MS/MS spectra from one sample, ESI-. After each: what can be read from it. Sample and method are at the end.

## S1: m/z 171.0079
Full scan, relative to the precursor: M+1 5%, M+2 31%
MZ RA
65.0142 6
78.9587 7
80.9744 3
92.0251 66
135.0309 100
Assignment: The ion is C5H4ClN4O-. It comes off at 1.7 min. Energy setting: 35.
Chance of each structure for C5H4N4O [M+Cl]-: Hypoxanthine, Oc1ncnc2nc[nH]c12, p=0.30; other, p=0.70
Fragment ions: 65.0142 = C3HN2-; 92.0251 = C4H2N3-; 135.0309 = C5H3N4O-

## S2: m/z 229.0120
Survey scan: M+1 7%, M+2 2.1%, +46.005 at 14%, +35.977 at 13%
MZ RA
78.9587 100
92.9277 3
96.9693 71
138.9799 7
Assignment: Tentatively Ribose-5-phosphate, O=CC(O)C(O)C(O)COP(=O)(O)O (C5H11O8P, [M-H]-). It comes off at 1.7 min. Energy setting: 35.
Chance of each structure for C5H11O8P [M-H]-: Ribose-5-phosphate, O=CC(O)C(O)C(O)COP(=O)(O)O, p=0.59; Ribose 5-phosphate, O=P(O)(O)OCC1OC(O)C(O)C1O, p=0.08; other, p=0.33
Fragment ions: 78.9587 = O3P-; 96.9693 = H2O4P-; 138.9799 = C2H4O5P-

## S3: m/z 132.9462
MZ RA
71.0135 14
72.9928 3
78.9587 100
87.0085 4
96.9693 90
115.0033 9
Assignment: Reads as inorganic or metal-containing ion. This scan alone may not settle the call. The spectrum may be mixed. It comes off at 1.7 min. Energy setting: 35.

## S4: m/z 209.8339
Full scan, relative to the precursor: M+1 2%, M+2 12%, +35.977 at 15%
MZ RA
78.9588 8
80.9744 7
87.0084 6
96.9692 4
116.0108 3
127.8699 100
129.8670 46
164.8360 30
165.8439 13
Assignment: Reads as inorganic or metal-containing ion. It comes off at 1.7 min. Energy setting: 35.

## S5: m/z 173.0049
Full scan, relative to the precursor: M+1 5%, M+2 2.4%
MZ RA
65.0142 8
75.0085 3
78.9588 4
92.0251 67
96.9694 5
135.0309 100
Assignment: C5H4ClN4O-; most likely C5H5ClN4O as [M-H]-. No structure assigned. The selected precursor is its M+2 isotope peak. It comes off at 1.7 min. Energy setting: 35.

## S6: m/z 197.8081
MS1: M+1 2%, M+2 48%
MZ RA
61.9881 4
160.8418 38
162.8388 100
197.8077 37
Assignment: Reads as inorganic or metal-containing ion. This scan alone may not settle the call. It comes off at 1.7 min. Energy setting: 35.

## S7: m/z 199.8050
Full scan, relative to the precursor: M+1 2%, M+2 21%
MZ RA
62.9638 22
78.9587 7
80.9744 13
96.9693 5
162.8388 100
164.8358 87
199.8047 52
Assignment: Reads as inorganic or metal-containing ion. It comes off at 1.7 min. Energy setting: 35.

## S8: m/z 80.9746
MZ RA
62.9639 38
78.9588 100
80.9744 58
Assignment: The ion is H2O3P-. Possibly formed in the source. It comes off at 1.7 min. Energy setting: 35.

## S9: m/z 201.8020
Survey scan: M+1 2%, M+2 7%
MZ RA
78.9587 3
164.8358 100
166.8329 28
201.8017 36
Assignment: Reads as inorganic or metal-containing ion. It comes off at 1.7 min. Energy setting: 35.

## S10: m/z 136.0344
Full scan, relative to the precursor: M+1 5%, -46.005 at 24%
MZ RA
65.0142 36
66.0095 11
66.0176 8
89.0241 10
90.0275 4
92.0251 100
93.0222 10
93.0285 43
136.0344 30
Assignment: The ion is C5H3N4O-. Likely class: Imidazopyrimidines. The selected precursor is its M+1 isotope peak. It comes off at 1.7 min. Energy setting: 35.

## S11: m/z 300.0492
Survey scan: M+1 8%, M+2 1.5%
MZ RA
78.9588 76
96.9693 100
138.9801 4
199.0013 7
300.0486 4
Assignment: Tentatively N-Acetyl-D-Glucosamine 6-Phosphate, CC(=O)NC1C(O)OC(COP(=O)(O)O)C(O)C1O (C8H16NO9P, [M-H]-). Likely class: Organooxygen compounds. It comes off at 1.7 min. Energy setting: 35.
Chance of each structure for C8H16NO9P [M-H]-: N-Acetyl-D-Glucosamine 6-Phosphate, CC(=O)NC1C(O)OC(COP(=O)(O)O)C(O)C1O, p=0.61; CC(=O)NC(C=O)C(O)C(O)C(O)COP(=O)(O)O, p=0.07; other, p=0.32
Fragment ions: 78.9588 = O3P-; 96.9693 = H2O4P-; 199.0013 = C4H8O7P-; 300.0486 = C8H15NO9P- (precursor)

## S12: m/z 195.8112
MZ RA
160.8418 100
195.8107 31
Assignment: Reads as inorganic or metal-containing ion. It comes off at 1.8 min. Energy setting: 35.

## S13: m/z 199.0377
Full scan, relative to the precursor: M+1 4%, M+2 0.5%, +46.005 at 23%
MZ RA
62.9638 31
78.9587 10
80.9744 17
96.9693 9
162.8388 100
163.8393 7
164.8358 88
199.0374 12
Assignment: C5H12O6P-; most likely C5H13O6P as [M-H]-. No structure assigned. Much of the strong signal is not assigned to this ion. It comes off at 1.8 min. Energy setting: 35.

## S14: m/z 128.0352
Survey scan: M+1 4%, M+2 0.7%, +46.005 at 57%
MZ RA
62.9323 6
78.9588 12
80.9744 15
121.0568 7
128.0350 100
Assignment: Tentative composition C5H6NO3-. It comes off at 1.8 min. Energy setting: 35.

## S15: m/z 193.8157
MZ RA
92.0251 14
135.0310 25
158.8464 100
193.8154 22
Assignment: Reads as inorganic or metal-containing ion. This scan alone may not settle the call. It comes off at 1.8 min. Energy setting: 35.

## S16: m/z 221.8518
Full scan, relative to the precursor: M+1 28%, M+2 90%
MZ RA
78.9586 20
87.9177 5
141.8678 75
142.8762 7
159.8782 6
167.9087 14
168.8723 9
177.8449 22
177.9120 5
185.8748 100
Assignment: Reads as inorganic or metal-containing ion. It comes off at 1.8 min. Energy setting: 35.

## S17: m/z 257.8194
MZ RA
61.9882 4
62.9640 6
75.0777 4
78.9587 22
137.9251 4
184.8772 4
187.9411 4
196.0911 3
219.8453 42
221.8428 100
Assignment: Reads as inorganic or metal-containing ion. It comes off at 1.8 min. Energy setting: 35.

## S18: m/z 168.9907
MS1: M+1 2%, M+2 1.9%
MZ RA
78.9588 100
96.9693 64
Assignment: Tentatively Glyceraldehyde 3-phosphate, O=CC(O)COP(=O)(O)O (C3H7O6P, [M-H]-). It comes off at 1.8 min. Energy setting: 35.
Chance of each structure for C3H7O6P [M-H]-: Glyceraldehyde 3-phosphate, O=CC(O)COP(=O)(O)O, p=0.61; other, p=0.39
Fragment ions: 78.9588 = O3P-; 96.9693 = H2O4P-

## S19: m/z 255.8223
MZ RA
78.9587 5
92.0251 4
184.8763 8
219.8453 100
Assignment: Reads as inorganic or metal-containing ion. This scan alone may not settle the call. It comes off at 1.8 min. Energy setting: 35.

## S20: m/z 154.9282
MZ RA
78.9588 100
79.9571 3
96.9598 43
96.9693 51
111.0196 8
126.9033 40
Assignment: Reads as inorganic or metal-containing ion. The spectrum may be mixed. It comes off at 1.8 min. Energy setting: 35.

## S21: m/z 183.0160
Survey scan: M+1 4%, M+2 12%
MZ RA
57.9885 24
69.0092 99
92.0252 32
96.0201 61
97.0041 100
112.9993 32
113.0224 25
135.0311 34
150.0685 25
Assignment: Tentatively 5-Hydroxyisourate, O=C1N=C(O)C2(O)NC(O)=NC2=N1 (C5H4N4O4, [M-H]-). It comes off at 1.8 min. Energy setting: 35.
Chance of each structure for C5H4N4O4 [M-H]-: 5-Hydroxyisourate, O=C1N=C(O)C2(O)NC(O)=NC2=N1, p=0.68; 7-hydroxy-3,9-dihydropurine-2,6,8-trione, O=c1[nH]c(=O)c2c([nH]1)[nH]c(=O)n2O, p=0.05; 1,3,6,8-Tetraazaspiro[4.4]nonane-2,4,7,9-tetrone, O=C1NC(=O)C2(N1)NC(=O)NC2=O, p=0.04; other, p=0.23
Fragment ions: 69.0092 = C2HN2O-; 92.0252 = C4H2N3-; 96.0201 = C3H2N3O-; 97.0041 = C3HN2O2-; 112.9993 = C3HN2O3-; 113.0224 = C3H3N3O2-•

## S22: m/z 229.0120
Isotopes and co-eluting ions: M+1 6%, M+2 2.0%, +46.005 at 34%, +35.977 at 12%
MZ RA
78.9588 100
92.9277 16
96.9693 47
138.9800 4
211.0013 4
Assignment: Tentatively Ribose-5-phosphate, O=CC(O)C(O)C(O)COP(=O)(O)O (C5H11O8P, [M-H]-). It comes off at 1.8 min. Energy setting: 35.
Chance of each structure for C5H11O8P [M-H]-: Ribose-5-phosphate, O=CC(O)C(O)C(O)COP(=O)(O)O, p=0.58; Ribose 5-phosphate, O=P(O)(O)OCC1OC(O)C(O)C1O, p=0.08; other, p=0.34
Fragment ions: 78.9588 = O3P-; 96.9693 = H2O4P-; 138.9800 = C2H4O5P-; 211.0013 = C5H8O7P-

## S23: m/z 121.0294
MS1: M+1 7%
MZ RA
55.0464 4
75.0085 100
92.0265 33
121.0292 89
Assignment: C7H5O2-; most likely C7H6O2 as [M-H]-. No structure assigned. It comes off at 1.8 min. Energy setting: 35.

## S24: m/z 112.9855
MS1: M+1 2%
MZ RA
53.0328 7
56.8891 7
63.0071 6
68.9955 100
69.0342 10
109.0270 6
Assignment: Tentatively Trifluoroacetic acid, O=C(O)C(F)(F)F (C2HF3O2, [M-H]-). Likely class: Carboxylic acids and derivatives. It comes off at 1.8 min. Energy setting: 35.
Chance of each structure for C2HF3O2 [M-H]-: Trifluoroacetic acid, O=C(O)C(F)(F)F, p=0.53; other, p=0.47
Fragment ions: 68.9955 = CF3-

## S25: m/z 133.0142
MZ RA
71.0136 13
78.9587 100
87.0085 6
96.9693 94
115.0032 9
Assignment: The ion is C4H5O5-. Much of the strong signal is not assigned to this ion. The spectrum may be mixed. It comes off at 1.8 min. Energy setting: 35.

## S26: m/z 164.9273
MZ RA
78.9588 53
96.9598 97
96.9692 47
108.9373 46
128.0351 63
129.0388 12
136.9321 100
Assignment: Reads as inorganic or metal-containing ion. The spectrum may be mixed. It comes off at 1.8 min. Energy setting: 35.

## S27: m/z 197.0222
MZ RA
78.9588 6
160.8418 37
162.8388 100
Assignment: Reads as inorganic or metal-containing ion. The spectrum may be mixed. It comes off at 1.8 min. Energy setting: 35.

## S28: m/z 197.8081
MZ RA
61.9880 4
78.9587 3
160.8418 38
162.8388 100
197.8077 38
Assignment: Reads as inorganic or metal-containing ion. This scan alone may not settle the call. It comes off at 1.8 min. Energy setting: 35.

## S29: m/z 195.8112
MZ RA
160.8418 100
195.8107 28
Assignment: Reads as inorganic or metal-containing ion. It comes off at 1.8 min. Energy setting: 35.

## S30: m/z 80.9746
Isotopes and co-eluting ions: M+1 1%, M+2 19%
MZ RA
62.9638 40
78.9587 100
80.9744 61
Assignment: The ion is H2O3P-. Possibly formed in the source. It comes off at 1.8 min. Energy setting: 35.

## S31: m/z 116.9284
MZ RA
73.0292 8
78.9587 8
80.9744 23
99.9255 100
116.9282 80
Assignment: Reads as inorganic or metal-containing ion. It comes off at 1.8 min. Energy setting: 35.

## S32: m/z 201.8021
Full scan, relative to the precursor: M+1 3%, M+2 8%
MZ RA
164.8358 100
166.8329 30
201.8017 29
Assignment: Reads as inorganic or metal-containing ion. It comes off at 1.8 min. Energy setting: 35.

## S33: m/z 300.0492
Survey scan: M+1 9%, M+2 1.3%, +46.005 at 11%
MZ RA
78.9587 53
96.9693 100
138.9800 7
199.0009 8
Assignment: Tentatively N-Acetyl-D-Glucosamine 6-Phosphate, CC(=O)NC1C(O)OC(COP(=O)(O)O)C(O)C1O (C8H16NO9P, [M-H]-). Likely class: Organooxygen compounds. It comes off at 1.8 min. Energy setting: 35.
Chance of each structure for C8H16NO9P [M-H]-: N-Acetyl-D-Glucosamine 6-Phosphate, CC(=O)NC1C(O)OC(COP(=O)(O)O)C(O)C1O, p=0.60; CC(=O)NC(C=O)C(O)C(O)C(O)COP(=O)(O)O, p=0.07; other, p=0.33
Fragment ions: 78.9587 = O3P-; 96.9693 = H2O4P-; 138.9800 = C2H4O5P-; 199.0009 = C4H8O7P-

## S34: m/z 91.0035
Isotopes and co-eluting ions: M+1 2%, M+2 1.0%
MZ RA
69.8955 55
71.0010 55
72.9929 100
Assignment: The ion is C2H3O4-. This scan alone may not settle the call. It comes off at 1.8 min. Energy setting: 35.

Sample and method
Species: Homo sapiens
Mass spectrometer: Thermo Fusion Tribrid Orbitrap
Clinical group: non-IBD control
Treatment: none (non-IBD control)
Material: colon biopsy
Sample metadata: factor: Control; chromatography: Reversed phase; ACQUITY UPLC CSH C18 (100 x 1 mm, 1.7 um); sample source: Biopsy
Project: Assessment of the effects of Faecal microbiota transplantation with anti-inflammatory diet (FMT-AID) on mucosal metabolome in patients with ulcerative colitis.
